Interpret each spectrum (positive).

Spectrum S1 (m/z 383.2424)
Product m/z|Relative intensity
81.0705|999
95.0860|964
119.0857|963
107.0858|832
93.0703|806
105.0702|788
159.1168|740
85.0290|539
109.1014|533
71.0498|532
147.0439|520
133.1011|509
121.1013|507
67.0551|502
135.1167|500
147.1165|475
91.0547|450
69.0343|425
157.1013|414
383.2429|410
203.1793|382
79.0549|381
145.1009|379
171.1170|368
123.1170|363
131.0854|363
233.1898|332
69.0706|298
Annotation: Likely formula C21H34O6 ([M+H]+, ion C21H35O6+). CE 27.5.
Assigned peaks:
- 67.0551: C5H7+
- 69.0343: C4H5O+
- 69.0706: C5H9+
- 71.0498: C4H7O+
- 79.0549: C6H7+
- 81.0705: C6H9+
- 85.0290: C4H5O2+
- 91.0547: C7H7+
- 93.0703: C7H9+
- 95.0860: C7H11+
- 105.0702: C8H9+
- 107.0858: C8H11+
- 109.1014: C8H13+
- 119.0857: C9H11+
- 121.1013: C9H13+
- 123.1170: C9H15+
- 131.0854: C10H11+
- 133.1011: C10H13+
- 135.1167: C10H15+
- 145.1009: C11H13+
- 147.0439: C9H7O2+
- 147.1165: C11H15+
- 157.1013: C12H13+
- 159.1168: C12H15+
- 171.1170: C13H15+
- 203.1793: C15H23+
- 233.1898: C16H25O+
- 383.2429: C21H35O6+ precursor

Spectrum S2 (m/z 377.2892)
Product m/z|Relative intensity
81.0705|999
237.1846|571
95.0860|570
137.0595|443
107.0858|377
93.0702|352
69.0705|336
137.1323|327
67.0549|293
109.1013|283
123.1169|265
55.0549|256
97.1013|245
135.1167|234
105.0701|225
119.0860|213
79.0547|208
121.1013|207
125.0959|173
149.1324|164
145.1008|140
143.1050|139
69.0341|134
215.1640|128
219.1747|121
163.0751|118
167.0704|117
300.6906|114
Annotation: Likely formula C20H40O6 ([M+H]+, ion C20H41O6+). CE 27.5.
Assigned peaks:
- 55.0549: C4H7+
- 67.0549: C5H7+
- 69.0341: C4H5O+
- 69.0705: C5H9+
- 79.0547: C6H7+
- 81.0705: C6H9+
- 93.0702: C7H9+
- 95.0860: C7H11+
- 97.1013: C7H13+
- 105.0701: C8H9+
- 107.0858: C8H11+
- 109.1013: C8H13+
- 119.0860: C9H11+
- 121.1013: C9H13+
- 123.1169: C9H15+
- 125.0959: C8H13O+
- 135.1167: C10H15+
- 137.0595: C8H9O2+
- 137.1323: C10H17+
- 145.1008: C11H13+
- 149.1324: C11H17+
- 163.0751: C10H11O2+
- 167.0704: C9H11O3+
- 215.1640: C12H23O3+

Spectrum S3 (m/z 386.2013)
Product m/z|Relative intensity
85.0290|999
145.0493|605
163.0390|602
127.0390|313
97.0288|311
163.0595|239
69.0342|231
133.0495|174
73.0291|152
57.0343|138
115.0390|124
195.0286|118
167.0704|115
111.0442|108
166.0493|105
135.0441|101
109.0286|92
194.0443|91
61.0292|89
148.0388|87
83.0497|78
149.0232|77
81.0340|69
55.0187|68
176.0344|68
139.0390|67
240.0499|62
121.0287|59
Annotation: Likely formula C15H28O10 ([M+NH4]+, ion C15H32NO10+). CE 27.5.
Assigned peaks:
- 55.0187: C3H3O+
- 57.0343: C3H5O+
- 61.0292: C2H5O2+
- 69.0342: C4H5O+
- 73.0291: C3H5O2+
- 81.0340: C5H5O+
- 83.0497: C5H7O+
- 85.0290: C4H5O2+
- 97.0288: C5H5O2+
- 109.0286: C6H5O2+
- 111.0442: C6H7O2+
- 115.0390: C5H7O3+
- 121.0287: C7H5O2+
- 127.0390: C6H7O3+
- 133.0495: C5H9O4+
- 135.0441: C8H7O2+
- 139.0390: C7H7O3+
- 145.0493: C6H9O4+
- 149.0232: C8H5O3+
- 163.0390: C9H7O3+
- 163.0595: C6H11O5+
- 166.0493: C8H8NO3+
- 167.0704: C9H11O3+
- 176.0344: C9H6NO3+
- 194.0443: C9H8NO4+
- 195.0286: C9H7O5+

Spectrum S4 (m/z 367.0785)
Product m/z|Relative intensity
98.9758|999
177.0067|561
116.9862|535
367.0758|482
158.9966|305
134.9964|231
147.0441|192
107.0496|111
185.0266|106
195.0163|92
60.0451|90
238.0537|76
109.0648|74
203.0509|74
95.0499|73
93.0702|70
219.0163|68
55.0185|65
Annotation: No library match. No formula scored well. By mass alone: 109.0648 C7H9O+, 107.0496 C7H7O+, 93.0702 C7H9+. CE 27.5.

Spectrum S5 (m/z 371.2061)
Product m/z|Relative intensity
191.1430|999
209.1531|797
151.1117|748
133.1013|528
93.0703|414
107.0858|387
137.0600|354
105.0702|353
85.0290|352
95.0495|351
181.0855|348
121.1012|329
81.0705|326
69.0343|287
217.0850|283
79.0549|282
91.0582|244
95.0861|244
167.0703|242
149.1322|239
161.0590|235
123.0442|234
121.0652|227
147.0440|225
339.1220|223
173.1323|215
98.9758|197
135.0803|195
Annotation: Likely formula C19H30O7 ([M+H]+, ion C19H31O7+). CE 27.5.
Assigned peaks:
- 69.0343: C4H5O+
- 79.0549: C6H7+
- 81.0705: C6H9+
- 85.0290: C4H5O2+
- 93.0703: C7H9+
- 95.0495: C6H7O+
- 95.0861: C7H11+
- 105.0702: C8H9+
- 107.0858: C8H11+
- 121.0652: C8H9O+
- 121.1012: C9H13+
- 123.0442: C7H7O2+
- 133.1013: C10H13+
- 135.0803: C9H11O+
- 137.0600: C8H9O2+
- 147.0440: C9H7O2+
- 149.1322: C11H17+
- 151.1117: C10H15O+
- 161.0590: C10H9O2+
- 167.0703: C9H11O3+
- 173.1323: C13H17+
- 181.0855: C10H13O3+
- 191.1430: C13H19O+
- 209.1531: C13H21O2+

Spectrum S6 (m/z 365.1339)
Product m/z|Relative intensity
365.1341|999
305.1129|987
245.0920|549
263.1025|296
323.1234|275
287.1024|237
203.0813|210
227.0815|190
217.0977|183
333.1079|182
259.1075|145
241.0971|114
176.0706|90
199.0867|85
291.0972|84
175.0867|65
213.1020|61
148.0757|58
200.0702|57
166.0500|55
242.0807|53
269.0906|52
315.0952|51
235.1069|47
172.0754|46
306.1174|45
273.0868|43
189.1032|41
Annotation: Likely formula C17H20N2O7 ([M+H]+, ion C17H21N2O7+). CE 27.5.
Assigned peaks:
- 148.0757: C9H10NO+
- 166.0500: C8H8NO3+
- 172.0754: C11H10NO+
- 175.0867: C10H11N2O+
- 176.0706: C10H10NO2+
- 189.1032: C11H13N2O+
- 199.0867: C12H11N2O+
- 200.0702: C12H10NO2+
- 203.0813: C11H11N2O2+
- 213.1020: C13H13N2O+
- 217.0977: C12H13N2O2+
- 227.0815: C13H11N2O2+
- 235.1069: C12H15N2O3+
- 241.0971: C14H13N2O2+
- 242.0807: C14H12NO3+
- 245.0920: C13H13N2O3+
- 259.1075: C14H15N2O3+
- 263.1025: C13H15N2O4+
- 273.0868: C14H13N2O4+
- 287.1024: C15H15N2O4+
- 291.0972: C14H15N2O5+
- 305.1129: C15H17N2O5+
- 323.1234: C15H19N2O6+
- 333.1079: C16H17N2O6+
- 365.1341: C17H21N2O7+ precursor

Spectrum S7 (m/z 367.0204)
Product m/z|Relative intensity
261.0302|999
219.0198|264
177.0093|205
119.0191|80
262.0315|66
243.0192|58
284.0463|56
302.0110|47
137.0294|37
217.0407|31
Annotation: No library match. Ranked ion formulas (unconfirmed): C12H12N2NaO8S+, score 0.12. CE 27.5.

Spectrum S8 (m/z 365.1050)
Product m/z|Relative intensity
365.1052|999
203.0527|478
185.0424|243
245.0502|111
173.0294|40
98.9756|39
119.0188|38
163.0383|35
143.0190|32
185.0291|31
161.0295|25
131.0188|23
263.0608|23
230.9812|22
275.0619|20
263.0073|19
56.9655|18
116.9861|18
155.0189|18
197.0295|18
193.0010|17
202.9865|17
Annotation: Likely formula C12H22O11 ([M+Na]+, ion C12H22NaO11+). CE 27.5.
Assigned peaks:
- 143.0190: C2H7O7+
- 163.0383: C9H7O3+
- 173.0294: C3H9O8+
- 185.0291: C4H9O8+
- 185.0424: C6H10NaO5+
- 203.0527: C6H12NaO6+
- 245.0502: C6H13O10+
- 263.0608: C6H15O11+
- 275.0619: C7H15O11+
- 365.1052: C12H22NaO11+ precursor

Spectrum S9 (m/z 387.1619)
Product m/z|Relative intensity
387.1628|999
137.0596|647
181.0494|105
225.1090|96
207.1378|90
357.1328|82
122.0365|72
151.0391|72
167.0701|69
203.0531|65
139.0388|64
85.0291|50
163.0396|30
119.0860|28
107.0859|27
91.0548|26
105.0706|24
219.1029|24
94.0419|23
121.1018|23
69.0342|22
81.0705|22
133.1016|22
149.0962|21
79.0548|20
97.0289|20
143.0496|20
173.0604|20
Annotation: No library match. Ranked ion formulas (unconfirmed): C16H28NaO9+, score 0.36. Precursor loses C6H10O5 to 225.1090. By mass alone: 139.0388 C7H7O3+. CE 27.5.

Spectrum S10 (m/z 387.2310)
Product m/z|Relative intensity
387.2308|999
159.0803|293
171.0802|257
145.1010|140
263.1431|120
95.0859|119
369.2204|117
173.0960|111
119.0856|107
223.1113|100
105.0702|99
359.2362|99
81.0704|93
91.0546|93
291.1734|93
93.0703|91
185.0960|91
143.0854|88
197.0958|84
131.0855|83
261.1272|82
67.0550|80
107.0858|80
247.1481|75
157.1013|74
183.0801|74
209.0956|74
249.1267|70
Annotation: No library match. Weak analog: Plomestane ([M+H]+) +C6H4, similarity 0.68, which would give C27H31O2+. Ranked ion formulas (unconfirmed): C27H31O2+, score 0.84; C19H35N2O4S+, score 0.16. Under C27H31O2+: fragment formulas: 369.2204 C27H29O+, 359.2362 C26H31O+, 291.1734 C21H23O+, 263.1431 C19H19O+, 261.1272 C19H17O+, 249.1267 C18H17O+, 247.1481 C19H19+, 223.1113 C16H15O+, 209.0956 C15H13O+, 197.0958 C14H13O+, 185.0960 C13H13O+, 183.0801 C13H11O+, 173.0960 C12H13O+, 171.0802 C12H11O+, 159.0803 C11H11O+, 157.1013 C12H13+, 145.1010 C11H13+, 143.0854 C11H11+, 131.0855 C10H11+, 119.0856 C9H11+, 107.0858 C8H11+, 105.0702 C8H9+, 95.0859 C7H11+, 93.0703 C7H9+, 91.0546 C7H7+, 81.0704 C6H9+, 67.0550 C5H7+. Precursor loses H2O to 369.2204, CO to 359.2362. CE 27.5.

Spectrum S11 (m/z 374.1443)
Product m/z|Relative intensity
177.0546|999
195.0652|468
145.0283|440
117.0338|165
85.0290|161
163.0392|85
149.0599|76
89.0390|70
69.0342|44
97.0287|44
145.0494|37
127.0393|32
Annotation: Tentatively COc1cc(C=CC(=O)O)ccc1OC1OC(CO)C(O)C(O)C1O or a related isomer (C16H20O9, [M+NH4]+). CE 27.5.
Ranked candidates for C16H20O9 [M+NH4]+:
- COc1cc(C=CC(=O)O)ccc1OC1OC(CO)C(O)C(O)C1O, p=0.61
- Feruloyl Hexoside, COc1cc(C=CC(=O)OC2OC(CO)C(O)C(O)C2O)ccc1O, p=0.12
- other, p=0.27
Assigned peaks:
- 69.0342: C4H5O+
- 85.0290: C4H5O2+
- 89.0390: C7H5+
- 97.0287: C5H5O2+
- 117.0338: C8H5O+
- 145.0283: C9H5O2+
- 149.0599: C9H9O2+
- 163.0392: C9H7O3+
- 177.0546: C10H9O3+
- 195.0652: C10H11O4+

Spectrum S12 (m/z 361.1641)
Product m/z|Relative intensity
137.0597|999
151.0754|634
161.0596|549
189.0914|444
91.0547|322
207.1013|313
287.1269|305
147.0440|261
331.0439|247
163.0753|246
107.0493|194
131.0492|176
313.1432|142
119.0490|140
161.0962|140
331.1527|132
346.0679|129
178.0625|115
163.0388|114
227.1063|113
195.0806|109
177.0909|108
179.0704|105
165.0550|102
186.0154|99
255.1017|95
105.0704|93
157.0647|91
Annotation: Likely formula C20H24O6 ([M+H]+, ion C20H25O6+). CE 27.5.
Ranked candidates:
- Dihydrodehydrodiconiferyl alcohol, COc1cc(C2Oc3c(OC)cc(CCCO)cc3C2CO)ccc1O as [M+H]+, p=0.22
- COc1cc(C2Oc3c(OC)cc(C(O)C(C)O)cc3C2C)ccc1O as [M+H]+, p=0.05
- 4,7,9,9'-Tetrahydroxy-3,3'-dimethoxy-8-O-4'-neolignan, COc1cc(C(O)C(CO)Oc2ccc(CCCO)cc2OC)ccc1O as [M+H-H2O]+, p=0.03
- other, p=0.70
Assigned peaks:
- 91.0547: C7H7+
- 105.0704: C8H9+
- 107.0493: C7H7O+
- 119.0490: C8H7O+
- 131.0492: C9H7O+
- 137.0597: C8H9O2+
- 147.0440: C9H7O2+
- 151.0754: C9H11O2+
- 157.0647: C11H9O+
- 161.0596: C10H9O2+
- 161.0962: C11H13O+
- 163.0388: C9H7O3+
- 163.0753: C10H11O2+
- 165.0550: C9H9O3+
- 177.0909: C11H13O2+
- 178.0625: C10H10O3+•
- 179.0704: C10H11O3+
- 189.0914: C12H13O2+
- 195.0806: C14H11O+
- 207.1013: C12H15O3+
- 227.1063: C15H15O2+
- 255.1017: C16H15O3+
- 287.1269: C17H19O4+
- 313.1432: C19H21O4+

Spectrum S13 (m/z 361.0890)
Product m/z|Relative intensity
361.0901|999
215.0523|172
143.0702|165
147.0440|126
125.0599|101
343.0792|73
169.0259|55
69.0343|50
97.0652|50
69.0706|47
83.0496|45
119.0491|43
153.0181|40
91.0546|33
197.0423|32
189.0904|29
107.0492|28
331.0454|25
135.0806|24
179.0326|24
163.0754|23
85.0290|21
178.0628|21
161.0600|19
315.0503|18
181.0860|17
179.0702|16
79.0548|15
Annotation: [M+Na]+ of C16H18O8; probably 4-P-Coumaroylquinic acid, O=C(C=Cc1ccc(O)cc1)OC1C(O)CC(O)(C(=O)O)CC1O or a near isomer. CE 27.5.
Ranked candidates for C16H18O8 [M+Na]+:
- 4-P-Coumaroylquinic acid, O=C(C=Cc1ccc(O)cc1)OC1C(O)CC(O)(C(=O)O)CC1O, p=0.31
- O=C(C=Cc1ccc(O)cc1)OC1CC(O)(C(=O)O)CC(O)C1O, p=0.21
- other, p=0.48
Assigned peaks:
- 69.0343: C4H5O+
- 69.0706: C5H9+
- 79.0548: C6H7+
- 83.0496: C5H7O+
- 85.0290: C4H5O2+
- 91.0546: C7H7+
- 97.0652: C6H9O+
- 107.0492: C7H7O+
- 119.0491: C8H7O+
- 125.0599: C7H9O2+
- 135.0806: C9H11O+
- 143.0702: C7H11O3+
- 147.0440: C9H7O2+
- 153.0181: C7H5O4+
- 161.0600: C10H9O2+
- 163.0754: C10H11O2+
- 169.0259: C9H6NaO2+
- 178.0628: C10H10O3+•
- 179.0702: C10H11O3+
- 181.0860: C10H13O3+
- 189.0904: C12H13O2+
- 197.0423: C7H10NaO5+
- 215.0523: C7H12NaO6+
- 343.0792: C16H16NaO7+
- 361.0901: C16H18NaO8+ precursor

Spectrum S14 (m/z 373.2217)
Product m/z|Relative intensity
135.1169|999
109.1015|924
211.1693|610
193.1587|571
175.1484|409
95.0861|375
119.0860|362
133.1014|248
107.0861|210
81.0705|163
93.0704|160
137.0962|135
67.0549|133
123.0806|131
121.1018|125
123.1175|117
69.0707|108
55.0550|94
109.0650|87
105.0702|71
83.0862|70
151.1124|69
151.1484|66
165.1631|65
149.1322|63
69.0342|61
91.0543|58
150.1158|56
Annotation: Likely formula C19H32O7 ([M+H]+, ion C19H33O7+). Likely class: Fatty Acyls. CE 27.5.
Ranked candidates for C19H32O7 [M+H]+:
- CC1=CC(=O)CC(C)(C)C1CCC(C)OC1OC(CO)C(O)C(O)C1O, p=0.12
- other, p=0.88
Assigned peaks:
- 55.0550: C4H7+
- 67.0549: C5H7+
- 69.0342: C4H5O+
- 69.0707: C5H9+
- 81.0705: C6H9+
- 83.0862: C6H11+
- 91.0543: C7H7+
- 93.0704: C7H9+
- 95.0861: C7H11+
- 105.0702: C8H9+
- 107.0861: C8H11+
- 109.0650: C7H9O+
- 109.1015: C8H13+
- 119.0860: C9H11+
- 121.1018: C9H13+
- 123.0806: C8H11O+
- 123.1175: C9H15+
- 133.1014: C10H13+
- 135.1169: C10H15+
- 137.0962: C9H13O+
- 149.1322: C11H17+
- 151.1124: C10H15O+
- 151.1484: C11H19+
- 165.1631: C12H21+
- 175.1484: C13H19+
- 193.1587: C13H21O+
- 211.1693: C13H23O2+

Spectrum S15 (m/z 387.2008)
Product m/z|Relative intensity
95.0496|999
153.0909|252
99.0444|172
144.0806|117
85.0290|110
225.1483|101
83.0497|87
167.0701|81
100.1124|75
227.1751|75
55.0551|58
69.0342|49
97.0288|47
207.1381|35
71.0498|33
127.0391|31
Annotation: Likely formula C19H30O8 ([M+H]+, ion C19H31O8+). CE 27.5.
Assigned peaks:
- 55.0551: C4H7+
- 69.0342: C4H5O+
- 83.0497: C5H7O+
- 85.0290: C4H5O2+
- 95.0496: C6H7O+
- 97.0288: C5H5O2+
- 99.0444: C5H7O2+
- 153.0909: C9H13O2+
- 167.0701: C9H11O3+
- 225.1483: C13H21O3+

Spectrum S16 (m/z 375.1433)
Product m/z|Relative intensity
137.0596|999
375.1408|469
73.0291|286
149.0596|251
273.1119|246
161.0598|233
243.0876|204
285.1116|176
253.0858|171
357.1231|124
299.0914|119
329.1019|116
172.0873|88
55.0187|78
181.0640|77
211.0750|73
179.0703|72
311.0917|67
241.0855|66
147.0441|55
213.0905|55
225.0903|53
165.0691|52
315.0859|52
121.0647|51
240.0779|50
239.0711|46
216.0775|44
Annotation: Likely formula C20H22O7 ([M+H]+, ion C20H23O7+). CE 27.5.
Ranked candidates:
- COc1cc(C2Oc3c(OC)cc(C(=O)CCO)cc3C2CO)ccc1O as [M+H]+, p=0.38
- COc1cc(C(O)C(CO)Oc2ccc(C(=O)CCO)cc2OC)ccc1O as [M+H-H2O]+, p=0.04
- other, p=0.58
Assigned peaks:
- 55.0187: C3H3O+
- 73.0291: C3H5O2+
- 121.0647: C8H9O+
- 137.0596: C8H9O2+
- 147.0441: C9H7O2+
- 149.0596: C9H9O2+
- 161.0598: C10H9O2+
- 165.0691: C13H9+
- 179.0703: C10H11O3+
- 181.0640: C13H9O+
- 211.0750: C14H11O2+
- 213.0905: C14H13O2+
- 225.0903: C15H13O2+
- 239.0711: C15H11O3+
- 241.0855: C15H13O3+
- 253.0858: C16H13O3+
- 273.1119: C16H17O4+
- 285.1116: C17H17O4+
- 299.0914: C17H15O5+
- 311.0917: C18H15O5+
- 315.0859: C17H15O6+
- 329.1019: C18H17O6+
- 375.1408: C20H23O7+ precursor

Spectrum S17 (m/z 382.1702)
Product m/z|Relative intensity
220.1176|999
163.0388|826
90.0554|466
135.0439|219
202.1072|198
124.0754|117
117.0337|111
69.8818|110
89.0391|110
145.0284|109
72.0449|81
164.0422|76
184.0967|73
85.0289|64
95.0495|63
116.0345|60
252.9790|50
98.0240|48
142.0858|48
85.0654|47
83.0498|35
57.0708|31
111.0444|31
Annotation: Tentatively CC(C)(COC1OC(CO)C(O)C(O)C1O)C(O)C(=O)NCCC(=O)O or a related isomer (C15H27NO10, [M+H]+). CE 27.5.
Assigned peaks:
- 72.0449: C3H6NO+
- 85.0289: C4H5O2+
- 85.0654: C5H9O+
- 89.0391: C7H5+
- 90.0554: C3H8NO2+
- 95.0495: C6H7O+
- 98.0240: C4H4NO2+
- 116.0345: C4H6NO3+
- 117.0337: C8H5O+
- 124.0754: C7H10NO+
- 135.0439: C8H7O2+
- 142.0858: C7H12NO2+
- 145.0284: C9H5O2+
- 163.0388: C9H7O3+
- 184.0967: C9H14NO3+
- 202.1072: C9H16NO4+
- 220.1176: C9H18NO5+

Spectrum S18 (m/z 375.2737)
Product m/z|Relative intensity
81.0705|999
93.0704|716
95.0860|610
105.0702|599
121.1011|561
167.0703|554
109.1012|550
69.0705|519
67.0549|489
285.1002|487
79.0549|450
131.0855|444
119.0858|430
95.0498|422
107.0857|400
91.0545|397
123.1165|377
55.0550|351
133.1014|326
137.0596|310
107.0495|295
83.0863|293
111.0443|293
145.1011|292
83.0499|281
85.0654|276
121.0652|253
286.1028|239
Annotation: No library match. No formula scored well. By mass alone: 145.1011 C11H13+, 133.1014 C10H13+, 131.0855 C10H11+, 123.1165 C9H15+, 121.1011 C9H13+, 121.0652 C8H9O+, 119.0858 C9H11+, 111.0443 C6H7O2+, 109.1012 C8H13+, 107.0857 C8H11+, 107.0495 C7H7O+, 105.0702 C8H9+, 95.0860 C7H11+, 93.0704 C7H9+, 91.0545 C7H7+, 85.0654 C5H9O+. Commonly read as 91.0545 (benzyl or tropylium), though other structures fit. CE 27.5.

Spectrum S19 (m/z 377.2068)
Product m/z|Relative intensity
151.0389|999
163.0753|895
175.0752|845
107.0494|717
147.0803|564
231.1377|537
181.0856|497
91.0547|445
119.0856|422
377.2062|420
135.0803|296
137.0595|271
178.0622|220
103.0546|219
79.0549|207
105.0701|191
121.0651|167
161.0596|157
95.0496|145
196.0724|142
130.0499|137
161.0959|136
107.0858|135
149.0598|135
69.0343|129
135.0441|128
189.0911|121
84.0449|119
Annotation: Likely formula C20H28N2O5 ([M+H]+, ion C20H29N2O5+). CE 27.5.
Assigned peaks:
- 69.0343: C4H5O+
- 79.0549: C6H7+
- 84.0449: C4H6NO+
- 91.0547: C7H7+
- 95.0496: C6H7O+
- 103.0546: C8H7+
- 105.0701: C8H9+
- 107.0494: C7H7O+
- 107.0858: C8H11+
- 119.0856: C9H11+
- 121.0651: C8H9O+
- 130.0499: C5H8NO3+
- 135.0441: C8H7O2+
- 135.0803: C9H11O+
- 137.0595: C8H9O2+
- 147.0803: C10H11O+
- 149.0598: C9H9O2+
- 151.0389: C8H7O3+
- 161.0596: C10H9O2+
- 161.0959: C11H13O+
- 163.0753: C10H11O2+
- 175.0752: C11H11O2+
- 178.0622: C10H10O3+•
- 181.0856: C10H13O3+
- 189.0911: C12H13O2+
- 196.0724: C10H12O4+•
- 231.1377: C15H19O2+
- 377.2062: C20H29N2O5+ precursor

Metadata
Study organism: Kadsura longipedunculata
Mass spectrometer: Q Exactive
Dataset: Reference metabolome of Kadsura longipedunculata, several tissues, redundant spectra removed
